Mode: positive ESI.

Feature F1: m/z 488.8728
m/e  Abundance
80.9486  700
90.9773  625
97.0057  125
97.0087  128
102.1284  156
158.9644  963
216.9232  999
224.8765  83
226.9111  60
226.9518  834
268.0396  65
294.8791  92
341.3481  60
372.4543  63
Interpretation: Likely inorganic or metal-containing ion. (p = 0.80). It comes off at 244 s. Collision energy 27.5.

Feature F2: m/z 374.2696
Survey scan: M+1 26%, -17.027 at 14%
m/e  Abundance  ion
57.0708  176  C4H9+
90.9773  53
97.0071  75
98.9847  62
121.0288  247  C7H5O2+
164.9208  176
177.0914  440  C11H13O2+
245.1177  909  C15H17O3+
300.1684  78
301.1804  999  C19H25O3+ (C4H11N lost)
305.1751  48
306.8518  131
357.2426  61  C23H33O3+ (NH3 lost)
361.2388  112
Interpretation: C23H36NO3+; most likely C23H32O3 as [M+NH4]+. No structure assigned. (p = 0.71). It comes off at 246 s. Collision energy 27.5.

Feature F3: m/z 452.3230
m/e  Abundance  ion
71.0864  124  C5H11+
89.0604  999  C4H9O2+
97.0078  133
107.0708  117  C4H11O3+
133.0863  785  C6H13O3+
145.1226  429  C8H17O2+ (*CCOCCOCCCC)
149.1177  173  C7H17O3+
155.0705  381  C8H11O3+
163.1332  560  C8H19O3+ (*OCCOCCOCCCC)
177.1123  120  C8H17O4+
217.1077  160  C10H17O5+
239.1494  327  C10H23O6+
255.1600  152
317.1963  194
Interpretation: Likely Bis[2-(2-butoxyethoxy)ethyl] hexandioate, CCCCOCCOCCOC(=O)CCCCC(=O)OCCOCCOCCCC (C22H42O8, [M+NH4]+). (p = 0.71) The spectrum may be mixed. It comes off at 262 s. Collision energy 27.5.
Structure candidates for C22H42O8 [M+NH4]+, most likely first: Bis[2-(2-butoxyethoxy)ethyl] hexandioate, CCCCOCCOCCOC(=O)CCCCC(=O)OCCOCCOCCCC 0.71; something else 0.29

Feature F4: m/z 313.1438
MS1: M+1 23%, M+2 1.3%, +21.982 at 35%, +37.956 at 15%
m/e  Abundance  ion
59.0501  43  C3H7O+
91.0549  999  C7H7+
149.0237  301  C8H5O3+
159.0210  86
191.0705  45  C11H11O3+
209.0814  56  C11H13O4+
215.0836  67
275.1407  30
Interpretation: [M+H]+ of C19H20O4; probably Benzyl butyl phthalate, CCCCOC(=O)c1ccccc1C(=O)OCc1ccccc1 or a near isomer. Likely class: Benzene and substituted derivatives. (p = 0.83). It comes off at 264 s. Collision energy 27.5.
Structure candidates for C19H20O4 [M+H]+, most likely first: Benzyl butyl phthalate, CCCCOC(=O)c1ccccc1C(=O)OCc1ccccc1 0.83; something else 0.17

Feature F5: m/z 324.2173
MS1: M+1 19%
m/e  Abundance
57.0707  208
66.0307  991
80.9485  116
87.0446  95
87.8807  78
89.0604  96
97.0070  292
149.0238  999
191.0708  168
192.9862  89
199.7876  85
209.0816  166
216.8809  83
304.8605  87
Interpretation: Composition C18H30NO4+; not identified further. This scan alone may not settle the call. It comes off at 251 s. Collision energy 27.5.

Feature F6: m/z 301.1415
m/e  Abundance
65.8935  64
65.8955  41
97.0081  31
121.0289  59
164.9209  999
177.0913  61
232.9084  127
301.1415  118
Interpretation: Composition C16H22NaO4+; not identified further. This ion alone may not settle the call. Some main peaks are unassigned, so the spectrum may be mixed. The spectrum may be mixed. It comes off at 250 s. Collision energy 27.5.

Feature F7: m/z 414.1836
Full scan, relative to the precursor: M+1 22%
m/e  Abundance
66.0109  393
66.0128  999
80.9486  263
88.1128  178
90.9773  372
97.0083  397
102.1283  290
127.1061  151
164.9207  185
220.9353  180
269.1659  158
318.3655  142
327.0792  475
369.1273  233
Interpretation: Mass differences fit C2H7N to 369.1273. By mass alone: 102.1283 C6H16N+, 88.1128 C5H14N+. It comes off at 258 s. Collision energy 27.5.

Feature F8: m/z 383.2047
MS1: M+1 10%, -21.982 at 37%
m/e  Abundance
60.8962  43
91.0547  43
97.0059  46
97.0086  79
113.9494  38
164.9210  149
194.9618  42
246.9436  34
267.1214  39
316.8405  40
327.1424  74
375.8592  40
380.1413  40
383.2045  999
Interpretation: Tentative composition C18H32NaO7+. It comes off at 245 s. Collision energy 27.5.

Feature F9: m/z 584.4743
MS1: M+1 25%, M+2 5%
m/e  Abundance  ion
57.0708  216  C4H9+
65.8845  558
71.0863  253  C5H11+
73.0657  77  C4H9O+
85.1020  186  C6H13+
87.0448  60  C4H7O2+
89.0604  999  C4H9O2+
97.0076  153
107.0707  95  C4H11O3+
117.0915  65  C6H13O2+
133.0863  889  C6H13O3+
149.1178  165  C7H17O3+
177.1127  248  C8H17O4+
371.2281  79  C16H35O9+
Interpretation: Tentatively CCCCCCCCCCCCCCOCCOCCOCCOCCOCCOCCOCCOCCO or a related isomer (C30H62O9, [M+NH4]+). (p = 0.53). It comes off at 247 s. Collision energy 27.5.
Structure candidates for C30H62O9 [M+NH4]+, most likely first: CCCCCCCCCCCCCCOCCOCCOCCOCCOCCOCCOCCOCCO 0.53; something else 0.47

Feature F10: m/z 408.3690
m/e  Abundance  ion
66.0151  178
66.0171  220
89.0604  917
90.9773  102
97.0081  132
133.0863  659
149.0239  84
149.1176  115  C7H17O3+
151.0969  115  C6H15O4+
164.9210  90
177.1128  107
195.1232  999  C8H19O5+
251.0473  660
311.1055  166
Interpretation: Tentative composition C22H50NO5+. (p = 0.64) The spectrum may be mixed. It comes off at 254 s. Collision energy 27.5.
Structure candidates for C22H46O5 [M+NH4]+, most likely first: 2-[2-[2-(2-tetradecoxyethoxy)ethoxy]ethoxy]ethanol, CCCCCCCCCCCCCCOCCOCCOCCOCCO 0.39; CCCCCCCCCCCCC(C)OCCOCCOCCOCCO (in silico) 0.03; something else 0.58

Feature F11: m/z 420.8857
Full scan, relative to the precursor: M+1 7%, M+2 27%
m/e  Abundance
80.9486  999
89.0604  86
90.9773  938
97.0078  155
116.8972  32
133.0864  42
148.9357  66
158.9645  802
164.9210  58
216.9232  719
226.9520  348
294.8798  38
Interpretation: Likely inorganic or metal-containing ion. (p = 0.80). It comes off at 265 s. Collision energy 27.5.

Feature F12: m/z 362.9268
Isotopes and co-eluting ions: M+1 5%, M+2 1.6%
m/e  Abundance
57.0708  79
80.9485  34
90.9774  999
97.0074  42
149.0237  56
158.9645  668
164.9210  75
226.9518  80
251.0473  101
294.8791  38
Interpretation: Probably not a sample metabolite as such: salt cluster ion, C5H5O10Na6+. (p = 0.94). It comes off at 262 s. Collision energy 27.5.

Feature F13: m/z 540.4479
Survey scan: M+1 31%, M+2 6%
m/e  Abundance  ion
57.0708  127  C4H9+
71.0863  183  C5H11+
73.0656  65  C4H9O+
83.0863  39
85.1018  149  C6H13+
87.0449  42  C4H7O2+
89.0604  999
97.0068  195
99.1175  41  C7H15+
107.0709  39
133.0863  818
149.1176  187  C7H17O3+
177.1126  198
327.2024  45  C14H31O8+
Interpretation: Tentatively CCCCCCCCCCCCCCOCCOCCOCCOCCOCCOCCOCCO or a related isomer (C28H58O8, [M+NH4]+). (p = 0.54). It comes off at 252 s. Collision energy 27.5.
Structure candidates for C28H58O8 [M+NH4]+, most likely first: CCCCCCCCCCCCCCOCCOCCOCCOCCOCCOCCOCCO 0.54; something else 0.46

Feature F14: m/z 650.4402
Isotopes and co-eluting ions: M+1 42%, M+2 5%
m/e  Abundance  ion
86.0972  36
97.0082  40
184.0738  999  C5H15NO4P+
Interpretation: Probably PS O-27:1, C33H64NO9P, as [M+H]+. (p = 0.86). It comes off at 253 s. Collision energy 27.5.

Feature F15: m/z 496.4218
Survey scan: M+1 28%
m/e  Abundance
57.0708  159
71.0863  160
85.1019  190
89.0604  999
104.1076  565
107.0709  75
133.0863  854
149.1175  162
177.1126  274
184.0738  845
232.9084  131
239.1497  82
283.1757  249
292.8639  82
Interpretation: By mass alone: 149.1175 C7H17O3+, 133.0863 C6H13O3+, 107.0709 C4H11O3+, 104.1076 C5H14NO+, 89.0604 C4H9O2+, 85.1019 C6H13+. Possible markers: 133.0863 (polyethylene glycol unit), 104.1076 (choline), 89.0604 (polyethylene glycol unit). It comes off at 257 s. Collision energy 27.5.

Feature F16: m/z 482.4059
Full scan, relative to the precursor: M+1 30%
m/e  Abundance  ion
57.0708  619  C4H9+
89.0604  999
97.0060  102
104.1075  942
133.0862  939
149.1176  132  C7H17O3+
177.1122  261
184.0737  171
283.1758  280  C12H27O7+
306.8518  111
366.2517  90
369.2064  95
370.2100  252
426.2722  248
Interpretation: Tentative composition C25H56NO7+. (p = 0.76). It comes off at 243 s. Collision energy 27.5.

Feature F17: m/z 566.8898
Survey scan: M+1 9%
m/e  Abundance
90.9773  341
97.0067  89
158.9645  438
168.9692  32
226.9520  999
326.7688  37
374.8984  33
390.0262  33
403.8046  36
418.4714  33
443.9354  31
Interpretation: Likely inorganic or metal-containing ion. (p = 0.80). It comes off at 256 s. Collision energy 27.5.

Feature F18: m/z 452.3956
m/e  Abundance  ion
65.9105  325
89.0604  999
97.0072  110
107.0709  177  C4H11O3+
133.0863  710
145.1226  474  C8H17O2+
149.1176  140  C7H17O3+
155.0706  396  C8H11O3+
157.0862  136  C8H13O3+
163.1333  698  C8H19O3+
217.1076  220
239.1494  482  C10H23O6+
255.1593  149
317.1968  217
Interpretation: C24H54NO6+; most likely C24H50O6 as [M+NH4]+. No structure assigned. (p = 0.78) The spectrum may be mixed. It comes off at 246 s. Collision energy 27.5.
Structure candidates for C24H50O6 [M+NH4]+, most likely first: CCCCCCCCCCCCCCOCCOCCOCCOCCOCCO 0.19; CCCCCCCCCCOCCOCCOCCOCCOCCOCCCC 0.09; something else 0.72

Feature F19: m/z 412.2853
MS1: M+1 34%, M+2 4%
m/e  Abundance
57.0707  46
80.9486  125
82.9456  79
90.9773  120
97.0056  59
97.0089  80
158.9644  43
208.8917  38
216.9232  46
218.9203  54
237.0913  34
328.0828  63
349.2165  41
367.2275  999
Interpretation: Mass differences fit C2H7N to 367.2275. Formula candidates: C26H38NO3+ (score 0.22, explains 26%). It comes off at 247 s. Collision energy 27.5.

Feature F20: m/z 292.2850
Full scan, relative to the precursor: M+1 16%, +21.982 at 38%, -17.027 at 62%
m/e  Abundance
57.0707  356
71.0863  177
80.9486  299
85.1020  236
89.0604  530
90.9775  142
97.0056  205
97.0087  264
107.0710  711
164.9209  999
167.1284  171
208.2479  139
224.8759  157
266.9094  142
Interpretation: Composition C16H38NO3+; not identified further. This scan alone may not settle the call. Some main peaks are unassigned, so the spectrum may be mixed. It comes off at 264 s. Collision energy 27.5.

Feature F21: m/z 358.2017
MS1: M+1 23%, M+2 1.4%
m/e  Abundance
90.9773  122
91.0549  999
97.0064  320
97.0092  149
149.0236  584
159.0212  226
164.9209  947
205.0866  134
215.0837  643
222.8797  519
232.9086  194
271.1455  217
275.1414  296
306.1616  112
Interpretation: Tentative composition C21H28NO4+. This scan alone may not settle the call. Some main peaks are unassigned, so the spectrum may be mixed. It comes off at 251 s. Collision energy 27.5.

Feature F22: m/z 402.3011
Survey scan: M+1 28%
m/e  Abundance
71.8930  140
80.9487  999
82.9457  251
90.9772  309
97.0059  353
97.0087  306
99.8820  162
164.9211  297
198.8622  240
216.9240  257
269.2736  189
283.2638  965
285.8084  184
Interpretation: Tentative composition C25H40NO3+. Some main peaks are unassigned, so the spectrum may be mixed. It comes off at 246 s. Collision energy 27.5.

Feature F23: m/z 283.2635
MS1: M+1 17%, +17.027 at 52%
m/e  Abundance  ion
57.0708  155  C4H9+
65.9431  485
69.0707  195  C5H9+
81.0706  312  C6H9+
83.0862  265  C6H11+
89.0604  222
95.0862  313  C7H11+
97.0073  185
97.1018  172  C7H13+
109.1019  222  C8H13+
121.1016  116  C9H13+
135.1171  137  C10H15+
164.9209  656
283.2637  999  C18H35O2+ precursor
Interpretation: C18H35O2+; most likely C18H34O2 as [M+H]+. No structure assigned. (p = 0.90). It comes off at 244 s. Collision energy 27.5.

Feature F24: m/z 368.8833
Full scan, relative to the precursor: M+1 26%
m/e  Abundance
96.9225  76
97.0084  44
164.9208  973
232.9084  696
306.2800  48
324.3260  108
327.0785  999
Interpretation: Likely inorganic or metal-containing ion. (p = 0.80). It comes off at 248 s. Collision energy 27.5.

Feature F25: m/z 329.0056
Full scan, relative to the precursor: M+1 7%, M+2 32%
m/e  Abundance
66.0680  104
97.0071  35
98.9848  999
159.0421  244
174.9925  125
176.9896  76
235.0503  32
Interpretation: Tentative composition C9H19Cl3O4P+. What was isolated is the M+2 isotope of that ion. It comes off at 247 s. Collision energy 27.5.

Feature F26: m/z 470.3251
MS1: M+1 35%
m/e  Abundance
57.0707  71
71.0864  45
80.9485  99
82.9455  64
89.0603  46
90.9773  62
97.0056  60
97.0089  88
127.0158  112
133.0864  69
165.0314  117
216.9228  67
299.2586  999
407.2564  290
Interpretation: By mass alone: 133.0864 C6H13O3+. Formula candidates: C22H49NO7P+ (score 0.47, explains 59%). It comes off at 243 s. Collision energy 27.5.

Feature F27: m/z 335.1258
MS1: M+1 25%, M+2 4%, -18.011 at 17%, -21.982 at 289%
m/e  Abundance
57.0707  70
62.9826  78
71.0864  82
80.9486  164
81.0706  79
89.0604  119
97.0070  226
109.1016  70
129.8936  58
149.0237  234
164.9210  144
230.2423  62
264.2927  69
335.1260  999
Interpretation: Composition C19H20NaO4+; not identified further. This ion alone may not settle the call. It comes off at 260 s. Collision energy 27.5.

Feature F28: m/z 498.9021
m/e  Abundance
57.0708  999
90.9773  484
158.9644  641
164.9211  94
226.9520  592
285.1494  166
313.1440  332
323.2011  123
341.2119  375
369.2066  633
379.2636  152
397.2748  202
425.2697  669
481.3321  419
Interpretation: Likely inorganic or metal-containing ion. This scan alone may not settle the call. (p = 0.78) The spectrum may be mixed. It comes off at 244 s. Collision energy 27.5.

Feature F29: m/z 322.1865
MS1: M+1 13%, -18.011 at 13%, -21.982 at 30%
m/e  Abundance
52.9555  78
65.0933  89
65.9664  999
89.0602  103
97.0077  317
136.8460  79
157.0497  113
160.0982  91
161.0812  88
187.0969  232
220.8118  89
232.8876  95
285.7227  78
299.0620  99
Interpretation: By mass alone: 161.0812 C7H13O4+, 89.0602 C4H9O2+. It comes off at 261 s. Collision energy 27.5.

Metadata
Sample origin: Homo sapiens
Acquired on: Thermo Q Exactive Orbitrap
Strain: TERT-hWA
Material: Adipocyte spheroids
Time: day 19
Method: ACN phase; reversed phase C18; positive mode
Extract: ACN phase
Treatment: adipogenic differentiation cocktail
Data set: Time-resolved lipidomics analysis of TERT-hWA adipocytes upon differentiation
